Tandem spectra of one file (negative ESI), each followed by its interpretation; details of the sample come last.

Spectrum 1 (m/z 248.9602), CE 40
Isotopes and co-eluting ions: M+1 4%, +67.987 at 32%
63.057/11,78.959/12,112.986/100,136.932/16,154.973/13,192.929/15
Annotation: Reads as inorganic or metal-containing ion. (p = 0.80). It comes off at 7.1 min.

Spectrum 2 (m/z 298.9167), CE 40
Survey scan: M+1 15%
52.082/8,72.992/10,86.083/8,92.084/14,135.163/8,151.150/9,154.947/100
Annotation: Reads as inorganic or metal-containing ion. A better scan would help confirm this. (p = 0.78). It comes off at 7.1 min.

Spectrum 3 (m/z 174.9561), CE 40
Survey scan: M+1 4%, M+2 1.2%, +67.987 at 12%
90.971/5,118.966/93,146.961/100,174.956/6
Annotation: Probably not a sample metabolite as such: calcium adduct ion, CaC3H3O6-. (p = 0.89). It comes off at 7.1 min.

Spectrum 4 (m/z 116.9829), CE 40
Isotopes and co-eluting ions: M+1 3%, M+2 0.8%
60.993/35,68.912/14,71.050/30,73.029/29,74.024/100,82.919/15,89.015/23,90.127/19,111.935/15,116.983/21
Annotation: Tentative composition C3HO5-. May be an in-source fragment. Much of the strong signal is not assigned to this ion. It comes off at 7.2 min.

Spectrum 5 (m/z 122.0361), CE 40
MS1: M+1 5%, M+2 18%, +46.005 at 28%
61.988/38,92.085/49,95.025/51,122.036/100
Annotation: The ion is C5H4N3O-. A better scan would help confirm this. It comes off at 7.1 min.

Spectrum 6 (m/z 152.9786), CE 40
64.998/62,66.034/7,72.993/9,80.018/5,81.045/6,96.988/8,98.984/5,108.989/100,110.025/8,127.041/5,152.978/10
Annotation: Reads as inorganic or metal-containing ion. A better scan would help confirm this. (p = 0.72). It comes off at 7.1 min.

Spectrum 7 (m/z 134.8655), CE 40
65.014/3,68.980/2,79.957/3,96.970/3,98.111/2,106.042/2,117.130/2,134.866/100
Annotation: Reads as inorganic or metal-containing ion. A better scan would help confirm this. (p = 0.77). It comes off at 7.1 min.

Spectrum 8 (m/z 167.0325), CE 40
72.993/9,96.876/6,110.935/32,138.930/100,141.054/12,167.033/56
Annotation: The ion is C6H8NaO4-. Another ion of the same compound would help confirm this. Much of the strong signal is not assigned to this ion. The spectrum may be mixed. It comes off at 7.1 min.

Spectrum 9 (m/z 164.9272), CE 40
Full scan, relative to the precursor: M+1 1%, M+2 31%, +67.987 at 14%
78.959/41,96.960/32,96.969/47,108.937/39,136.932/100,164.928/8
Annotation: Reads as inorganic or metal-containing ion. (p = 0.80). It comes off at 7.1 min.

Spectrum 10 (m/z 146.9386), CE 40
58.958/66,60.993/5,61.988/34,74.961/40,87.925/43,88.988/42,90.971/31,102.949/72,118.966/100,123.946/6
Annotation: Reads as inorganic or metal-containing ion. (p = 0.80) The spectrum may be mixed. It comes off at 7.2 min.

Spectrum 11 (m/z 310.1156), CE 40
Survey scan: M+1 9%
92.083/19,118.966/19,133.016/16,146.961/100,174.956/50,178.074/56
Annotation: The ion is C12H16N5O5-. A better scan would help confirm this. Much of the strong signal is not assigned to this ion. It comes off at 7.1 min.

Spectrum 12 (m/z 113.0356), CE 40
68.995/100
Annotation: Likely formula C4H6N2O2 ([M-H]-, ion C4H5N2O2-). Much of the strong signal is not assigned to this ion. The spectrum may be mixed. It comes off at 7.1 min.

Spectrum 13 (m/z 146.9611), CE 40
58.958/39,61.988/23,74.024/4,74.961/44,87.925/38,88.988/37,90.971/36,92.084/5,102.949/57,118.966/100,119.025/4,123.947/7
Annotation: Reads as inorganic or metal-containing ion. (p = 0.80) The spectrum may be mixed. It comes off at 7.1 min.

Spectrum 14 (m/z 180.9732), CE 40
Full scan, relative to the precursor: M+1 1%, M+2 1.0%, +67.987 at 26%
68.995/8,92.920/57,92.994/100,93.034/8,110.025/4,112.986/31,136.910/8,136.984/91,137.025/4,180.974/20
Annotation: Reads as inorganic or metal-containing ion. (p = 0.80). It comes off at 7.0 min.

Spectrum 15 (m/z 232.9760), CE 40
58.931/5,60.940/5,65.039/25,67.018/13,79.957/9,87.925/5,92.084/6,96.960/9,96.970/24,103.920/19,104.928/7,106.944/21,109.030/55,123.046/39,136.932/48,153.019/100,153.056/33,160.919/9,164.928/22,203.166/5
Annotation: Likely formula C7H6O7S ([M-H]-, ion C7H5O7S-). Much of the strong signal is not assigned to this ion. The spectrum may be mixed. It comes off at 7.1 min.

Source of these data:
Organism or sample type: Canis lupus familiaris
Instrument: Thermo Q Exactive Orbitrap
Material: serum
Run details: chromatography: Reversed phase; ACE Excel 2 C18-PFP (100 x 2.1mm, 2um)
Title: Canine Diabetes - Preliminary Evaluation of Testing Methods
